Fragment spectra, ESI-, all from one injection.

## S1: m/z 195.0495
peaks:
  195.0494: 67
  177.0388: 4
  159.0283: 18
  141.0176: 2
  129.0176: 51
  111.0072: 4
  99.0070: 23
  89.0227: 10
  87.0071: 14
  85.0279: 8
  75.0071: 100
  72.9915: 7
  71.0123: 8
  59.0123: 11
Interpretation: The ion is C6H11O7-. This scan alone may not settle the call. Some main peaks are unassigned, so the spectrum may be mixed. Elutes at 464 s. Collision energy 35.

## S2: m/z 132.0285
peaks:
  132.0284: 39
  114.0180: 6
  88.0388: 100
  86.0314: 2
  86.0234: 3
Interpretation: The ion is C4H6NO4-. This scan alone may not settle the call. Elutes at 464 s. Collision energy 35.

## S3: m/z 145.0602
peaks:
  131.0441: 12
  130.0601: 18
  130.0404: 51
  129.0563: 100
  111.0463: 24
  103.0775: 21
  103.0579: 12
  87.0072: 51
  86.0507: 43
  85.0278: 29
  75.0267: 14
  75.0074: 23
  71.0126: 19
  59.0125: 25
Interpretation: The ion is C5H9N2O3-. This scan alone may not settle the call. Some main peaks are unassigned, so the spectrum may be mixed. Elutes at 466 s. Collision energy 40.

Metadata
Sample origin: Mus musculus
Instrument: Thermo Q Exactive Orbitrap
Study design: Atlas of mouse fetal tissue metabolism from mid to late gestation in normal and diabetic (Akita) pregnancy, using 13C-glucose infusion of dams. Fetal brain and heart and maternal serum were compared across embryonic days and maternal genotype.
Genotype: Akita diabetic dam
Treatment: 13C-glucose infusion of dam for 3 hours
Time: embryonic day 12
Health: diabetic pregnancy (hyperglycemic)
Material: maternal serum
Project: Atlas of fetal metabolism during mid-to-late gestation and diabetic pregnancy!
